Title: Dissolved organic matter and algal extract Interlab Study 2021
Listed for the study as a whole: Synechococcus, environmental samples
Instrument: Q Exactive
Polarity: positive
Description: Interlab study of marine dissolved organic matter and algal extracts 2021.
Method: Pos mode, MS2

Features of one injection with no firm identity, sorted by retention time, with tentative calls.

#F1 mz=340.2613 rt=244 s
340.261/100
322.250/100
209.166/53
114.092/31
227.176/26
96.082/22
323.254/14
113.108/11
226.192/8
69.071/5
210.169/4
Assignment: [M+H]+ of C18H33N3O3, probably O=C1CCCCCNC(=O)CCCCCNC(=O)CCCCCN1. Likely class: Lactams.
Annotated peaks: 340.261 = C18H34N3O3+ (precursor) | 322.250 = C18H32N3O2+ | 227.176 = C12H23N2O2+ | 226.192 = C12H24N3O+ | 209.166 = C12H21N2O+ | 114.092 = C6H12NO+ | 113.108 = C6H13N2+ | 96.082 = C6H10N+ | 69.071 = C5H9+
Structure candidates for C18H33N3O3 [M+H]+, most likely first: 0.75 O=C1CCCCCNC(=O)CCCCCNC(=O)CCCCCN1 | 0.25 other

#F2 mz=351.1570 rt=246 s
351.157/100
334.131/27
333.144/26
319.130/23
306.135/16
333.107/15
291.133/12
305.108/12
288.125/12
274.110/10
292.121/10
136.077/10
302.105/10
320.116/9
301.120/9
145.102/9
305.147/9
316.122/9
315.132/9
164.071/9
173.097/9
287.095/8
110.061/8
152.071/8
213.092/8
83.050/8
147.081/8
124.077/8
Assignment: Best ion formula, uncertain: C17H23N2O6+.
Annotated peaks: 351.157 = C17H23N2O6+ (precursor) | 334.131 = C17H20NO6+ | 320.116 = C16H18NO6+ | 319.130 = C16H19N2O5+ | 316.122 = C17H18NO5+ | 306.135 = C16H20NO5+ | 302.105 = C16H16NO5+ | 301.120 = C16H17N2O4+ | 292.121 = C15H18NO5+ | 288.125 = C16H18NO4+ | 287.095 = C16H15O5+ | 274.110 = C15H16NO4+ | 213.092 = C14H13O2+ | 173.097 = C12H13O+ | 164.071 = C9H10NO2+ | 152.071 = C8H10NO2+ | 147.081 = C10H11O+ | 145.102 = C11H13+ | 136.077 = C8H10NO+ | 124.077 = C7H10NO+ | 110.061 = C6H8NO+ | 83.050 = C5H7O+

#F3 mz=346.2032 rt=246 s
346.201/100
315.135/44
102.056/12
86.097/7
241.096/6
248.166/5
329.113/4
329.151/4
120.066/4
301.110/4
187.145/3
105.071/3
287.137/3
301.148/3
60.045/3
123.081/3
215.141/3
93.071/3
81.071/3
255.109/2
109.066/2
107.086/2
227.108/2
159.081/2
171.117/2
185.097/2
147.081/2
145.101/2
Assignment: Fragments with one fitting formula: 120.066 C4H10NO3+, 109.066 C7H9O+, 107.086 C8H11+, 105.071 C8H9+, 102.056 C4H8NO2+, 93.071 C7H9+, 86.097 C5H12N+, 81.071 C6H9+, 60.045 C2H6NO+. No formula scored well. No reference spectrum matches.

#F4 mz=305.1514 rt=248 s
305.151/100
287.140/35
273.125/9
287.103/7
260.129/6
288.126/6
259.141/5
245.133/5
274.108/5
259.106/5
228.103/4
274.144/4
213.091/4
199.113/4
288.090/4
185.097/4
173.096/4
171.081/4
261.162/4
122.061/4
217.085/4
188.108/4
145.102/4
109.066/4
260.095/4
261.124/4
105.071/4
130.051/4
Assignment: C16H21N2O4+; most likely C16H20N2O4 as [M+H]+. No structure assigned.
Annotated peaks: 305.151 = C16H21N2O4+ (precursor) | 288.126 = C16H18NO4+ | 287.140 = C16H19N2O3+ | 274.108 = C15H16NO4+ | 273.125 = C15H17N2O3+ | 261.162 = C15H21N2O2+ | 261.124 = C14H17N2O3+ | 260.129 = C15H18NO3+ | 260.095 = C14H14NO4+ | 228.103 = C14H14NO2+ | 213.091 = C14H13O2+ | 199.113 = C14H15O+ | 188.108 = C12H14NO+ | 185.097 = C13H13O+ | 171.081 = C12H11O+ | 145.102 = C11H13+ | 130.051 = C5H8NO3+ | 122.061 = C7H8NO+ | 109.066 = C7H9O+ | 105.071 = C8H9+

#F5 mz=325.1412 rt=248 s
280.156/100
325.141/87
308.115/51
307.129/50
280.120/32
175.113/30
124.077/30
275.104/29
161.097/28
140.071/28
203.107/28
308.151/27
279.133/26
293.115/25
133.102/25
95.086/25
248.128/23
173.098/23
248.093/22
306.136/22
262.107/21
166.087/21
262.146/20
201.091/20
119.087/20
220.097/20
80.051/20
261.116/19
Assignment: C15H21N2O6+; most likely C15H20N2O6 as [M+H]+. No structure assigned. This scan alone may not settle the call.
Annotated peaks: 325.141 = C15H21N2O6+ (precursor) | 308.115 = C15H18NO6+ | 307.129 = C15H19N2O5+ | 293.115 = C14H17N2O5+ | 280.120 = C14H18NO5+ | 275.104 = C14H15N2O4+ | 248.128 = C14H18NO3+ | 248.093 = C13H14NO4+ | 220.097 = C12H14NO3+ | 203.107 = C13H15O2+ | 201.091 = C13H13O2+ | 175.113 = C12H15O+ | 173.098 = C12H13O+ | 166.087 = C9H12NO2+ | 161.097 = C11H13O+ | 140.071 = C7H10NO2+ | 124.077 = C7H10NO+ | 119.087 = C9H11+ | 95.086 = C7H11+ | 80.051 = C5H6N+

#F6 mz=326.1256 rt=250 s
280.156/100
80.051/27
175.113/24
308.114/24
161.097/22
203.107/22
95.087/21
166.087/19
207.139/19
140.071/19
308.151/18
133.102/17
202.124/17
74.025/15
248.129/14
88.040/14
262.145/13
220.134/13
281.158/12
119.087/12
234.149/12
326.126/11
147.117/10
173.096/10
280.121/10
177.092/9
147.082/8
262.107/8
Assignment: C15H20NO7+; most likely C15H19NO7 as [M+H]+. No structure assigned.
Annotated peaks: 326.126 = C15H20NO7+ (precursor) | 308.114 = C15H18NO6+ | 280.121 = C14H18NO5+ | 248.129 = C14H18NO3+ | 220.134 = C13H18NO2+ | 207.139 = C13H19O2+ | 203.107 = C13H15O2+ | 202.124 = C13H16NO+ | 177.092 = C11H13O2+ | 175.113 = C12H15O+ | 173.096 = C12H13O+ | 166.087 = C9H12NO2+ | 161.097 = C11H13O+ | 147.117 = C11H15+ | 147.082 = C10H11O+ | 140.071 = C7H10NO2+ | 119.087 = C9H11+ | 95.087 = C7H11+ | 88.040 = C3H6NO2+ | 80.051 = C5H6N+ | 74.025 = C2H4NO2+
Structure candidates for C15H19NO7 [M+H]+, most likely first: 0.12 O=C(O)CCCC(NC(Cc1ccc(O)cc1)C(=O)O)C(=O)O | 0.88 other

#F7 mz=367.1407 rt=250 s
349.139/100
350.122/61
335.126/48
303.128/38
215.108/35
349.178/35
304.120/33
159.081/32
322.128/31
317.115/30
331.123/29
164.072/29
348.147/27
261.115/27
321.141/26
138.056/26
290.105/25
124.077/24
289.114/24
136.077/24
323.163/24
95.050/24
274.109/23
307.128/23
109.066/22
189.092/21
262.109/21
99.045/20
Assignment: Fragments with one fitting formula: 124.077 C7H10NO+, 109.066 C7H9O+, 99.045 C5H7O2+, 95.050 C6H7O+. No formula scored well. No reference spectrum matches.

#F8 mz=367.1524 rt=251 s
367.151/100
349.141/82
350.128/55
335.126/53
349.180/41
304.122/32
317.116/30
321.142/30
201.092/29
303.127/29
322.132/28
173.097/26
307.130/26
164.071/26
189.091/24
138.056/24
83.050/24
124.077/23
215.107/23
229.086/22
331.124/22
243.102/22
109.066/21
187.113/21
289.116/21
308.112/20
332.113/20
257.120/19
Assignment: Best ion formula, uncertain: C18H19N6O3+.
Annotated peaks: 367.151 = C18H19N6O3+ (precursor) | 350.128 = C18H16N5O3+ | 335.126 = C17H15N6O2+ | 322.132 = C17H16N5O2+ | 317.116 = C17H13N6O+ | 304.122 = C17H14N5O+ | 201.092 = C13H13O2+ | 189.091 = C12H13O2+ | 187.113 = C13H15O+ | 173.097 = C12H13O+ | 164.071 = C9H10NO2+ | 138.056 = C7H8NO2+ | 124.077 = C7H10NO+ | 109.066 = C7H9O+ | 83.050 = C5H7O+

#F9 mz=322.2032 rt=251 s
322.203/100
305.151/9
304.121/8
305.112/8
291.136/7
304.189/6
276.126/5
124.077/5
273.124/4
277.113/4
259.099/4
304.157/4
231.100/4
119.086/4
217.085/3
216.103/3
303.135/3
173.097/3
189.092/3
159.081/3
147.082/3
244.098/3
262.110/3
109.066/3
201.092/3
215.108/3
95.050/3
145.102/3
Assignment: Best ion formula, uncertain: C18H28NO4+.

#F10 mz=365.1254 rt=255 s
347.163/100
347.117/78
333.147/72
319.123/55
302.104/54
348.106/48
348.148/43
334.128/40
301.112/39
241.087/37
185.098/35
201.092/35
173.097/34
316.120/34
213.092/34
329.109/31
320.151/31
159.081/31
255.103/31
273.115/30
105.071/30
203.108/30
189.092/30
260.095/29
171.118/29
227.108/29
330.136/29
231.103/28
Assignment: C18H21O8+; most likely C18H20O8 as [M+H]+. No structure assigned.

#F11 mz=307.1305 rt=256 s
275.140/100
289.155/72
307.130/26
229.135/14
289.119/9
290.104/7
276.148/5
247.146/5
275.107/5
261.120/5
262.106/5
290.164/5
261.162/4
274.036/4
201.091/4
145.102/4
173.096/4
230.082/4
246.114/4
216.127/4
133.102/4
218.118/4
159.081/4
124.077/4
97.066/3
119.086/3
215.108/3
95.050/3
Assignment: Best ion formula, uncertain: C15H19N2O5+.

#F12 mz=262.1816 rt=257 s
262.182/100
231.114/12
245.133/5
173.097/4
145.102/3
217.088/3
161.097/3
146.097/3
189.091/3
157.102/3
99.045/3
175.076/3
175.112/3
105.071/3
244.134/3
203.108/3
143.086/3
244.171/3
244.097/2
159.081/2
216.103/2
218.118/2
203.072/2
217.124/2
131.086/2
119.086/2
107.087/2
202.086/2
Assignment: Ion formula C16H24NO2+; adduct and structure open.
Annotated peaks: 262.182 = C16H24NO2+ (precursor) | 244.171 = C16H22NO+ | 218.118 = C13H16NO2+ | 217.124 = C14H17O2+ | 203.108 = C13H15O2+ | 175.112 = C12H15O+ | 175.076 = C11H11O2+ | 173.097 = C12H13O+ | 161.097 = C11H13O+ | 159.081 = C11H11O+ | 157.102 = C12H13+ | 146.097 = C10H12N+ | 145.102 = C11H13+ | 143.086 = C11H11+ | 131.086 = C10H11+ | 119.086 = C9H11+ | 107.087 = C8H11+ | 105.071 = C8H9+ | 99.045 = C5H7O2+

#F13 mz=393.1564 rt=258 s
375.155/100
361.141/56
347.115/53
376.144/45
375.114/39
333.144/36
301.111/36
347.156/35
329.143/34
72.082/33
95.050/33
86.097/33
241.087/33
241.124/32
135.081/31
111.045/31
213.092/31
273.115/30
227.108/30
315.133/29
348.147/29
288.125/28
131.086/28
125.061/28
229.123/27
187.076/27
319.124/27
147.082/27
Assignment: Precursor loses C2H6O to 347.115, C6H12O6 to 213.092. Fragments with one fitting formula: 131.086 C10H11+, 125.061 C7H9O2+, 111.045 C6H7O2+, 95.050 C6H7O+, 86.097 C5H12N+, 72.082 C4H10N+. No formula scored well. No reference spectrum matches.

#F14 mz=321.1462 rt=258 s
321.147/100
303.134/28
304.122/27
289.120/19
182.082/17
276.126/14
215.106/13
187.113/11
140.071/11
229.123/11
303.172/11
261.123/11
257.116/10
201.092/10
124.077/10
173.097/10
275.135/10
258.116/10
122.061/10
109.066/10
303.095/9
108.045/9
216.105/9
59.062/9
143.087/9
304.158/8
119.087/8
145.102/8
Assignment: Ion formula C16H21N2O5+; adduct and structure open. This scan alone may not settle the call.
Annotated peaks: 321.147 = C16H21N2O5+ (precursor) | 304.122 = C16H18NO5+ | 289.120 = C15H17N2O4+ | 276.126 = C15H18NO4+ | 257.116 = C11H17N2O5+ | 229.123 = C15H17O2+ | 201.092 = C13H13O2+ | 187.113 = C13H15O+ | 182.082 = C9H12NO3+ | 173.097 = C12H13O+ | 145.102 = C11H13+ | 143.087 = C11H11+ | 140.071 = C7H10NO2+ | 124.077 = C7H10NO+ | 122.061 = C7H8NO+ | 119.087 = C9H11+ | 109.066 = C7H9O+ | 108.045 = C6H6NO+

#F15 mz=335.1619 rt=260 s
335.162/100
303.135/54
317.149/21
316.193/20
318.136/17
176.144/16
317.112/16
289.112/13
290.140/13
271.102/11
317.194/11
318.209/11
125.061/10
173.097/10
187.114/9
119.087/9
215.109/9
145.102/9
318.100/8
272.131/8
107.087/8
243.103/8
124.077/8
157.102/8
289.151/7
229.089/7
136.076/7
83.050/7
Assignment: C17H23N2O5+; most likely C17H22N2O5 as [M+H]+. No structure assigned. This scan alone may not settle the call.
Annotated peaks: 335.162 = C17H23N2O5+ (precursor) | 318.136 = C17H20NO5+ | 303.135 = C16H19N2O4+ | 290.140 = C16H20NO4+ | 272.131 = C16H18NO3+ | 243.103 = C15H15O3+ | 229.089 = C14H13O3+ | 215.109 = C14H15O2+ | 187.114 = C13H15O+ | 176.144 = C12H18N+ | 173.097 = C12H13O+ | 157.102 = C12H13+ | 145.102 = C11H13+ | 136.076 = C8H10NO+ | 125.061 = C7H9O2+ | 124.077 = C7H10NO+ | 119.087 = C9H11+ | 107.087 = C8H11+ | 83.050 = C5H7O+

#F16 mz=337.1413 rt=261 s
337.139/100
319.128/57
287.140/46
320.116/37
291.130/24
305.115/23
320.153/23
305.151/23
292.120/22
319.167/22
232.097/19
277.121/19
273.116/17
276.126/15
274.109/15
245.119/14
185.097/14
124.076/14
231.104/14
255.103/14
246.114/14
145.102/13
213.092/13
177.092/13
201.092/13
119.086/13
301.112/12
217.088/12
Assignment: Ion formula C16H21N2O6+; adduct and structure open. This scan alone may not settle the call.
Annotated peaks: 337.139 = C16H21N2O6+ (precursor) | 320.116 = C16H18NO6+ | 305.115 = C15H17N2O5+ | 292.120 = C15H18NO5+ | 277.121 = C14H17N2O4+ | 276.126 = C15H18NO4+ | 274.109 = C15H16NO4+ | 246.114 = C14H16NO3+ | 245.119 = C15H17O3+ | 232.097 = C13H14NO3+ | 231.104 = C14H15O3+ | 217.088 = C13H13O3+ | 213.092 = C14H13O2+ | 201.092 = C13H13O2+ | 185.097 = C13H13O+ | 177.092 = C11H13O2+ | 145.102 = C11H13+ | 124.076 = C7H10NO+ | 119.086 = C9H11+

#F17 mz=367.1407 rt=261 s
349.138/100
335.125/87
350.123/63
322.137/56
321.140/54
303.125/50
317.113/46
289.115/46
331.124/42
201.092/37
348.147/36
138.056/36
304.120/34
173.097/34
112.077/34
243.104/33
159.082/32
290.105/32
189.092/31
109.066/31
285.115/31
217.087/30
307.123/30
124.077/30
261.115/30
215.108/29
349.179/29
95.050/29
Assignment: Precursor loses CH2O2 + H2O to 303.125. Fragments with one fitting formula: 112.077 C6H10NO+, 109.066 C7H9O+, 95.050 C6H7O+. No formula scored well. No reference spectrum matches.

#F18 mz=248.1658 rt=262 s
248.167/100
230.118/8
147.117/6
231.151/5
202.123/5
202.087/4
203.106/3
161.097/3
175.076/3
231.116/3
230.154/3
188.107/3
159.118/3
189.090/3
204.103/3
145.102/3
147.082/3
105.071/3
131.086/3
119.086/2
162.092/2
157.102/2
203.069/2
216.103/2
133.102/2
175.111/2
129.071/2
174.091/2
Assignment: Ion formula C15H22NO2+; adduct and structure open.
Annotated peaks: 248.167 = C15H22NO2+ (precursor) | 230.154 = C15H20NO+ | 204.103 = C12H14NO2+ | 202.123 = C13H16NO+ | 175.076 = C11H11O2+ | 162.092 = C10H12NO+ | 161.097 = C11H13O+ | 159.118 = C12H15+ | 157.102 = C12H13+ | 147.117 = C11H15+ | 147.082 = C10H11O+ | 145.102 = C11H13+ | 131.086 = C10H11+ | 129.071 = C10H9+ | 119.086 = C9H11+ | 105.071 = C8H9+

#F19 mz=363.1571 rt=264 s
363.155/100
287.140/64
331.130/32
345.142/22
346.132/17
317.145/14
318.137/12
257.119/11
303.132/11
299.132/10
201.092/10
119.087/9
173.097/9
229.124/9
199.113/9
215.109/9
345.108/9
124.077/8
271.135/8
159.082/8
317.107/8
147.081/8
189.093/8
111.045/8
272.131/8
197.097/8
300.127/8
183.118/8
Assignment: Precursor loses NH3 to 346.132, CH4O to 331.130, CH3NO to 318.137. Fragments with one fitting formula: 124.077 C7H10NO+, 119.087 C9H11+, 111.045 C6H7O2+. No formula scored well. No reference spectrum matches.
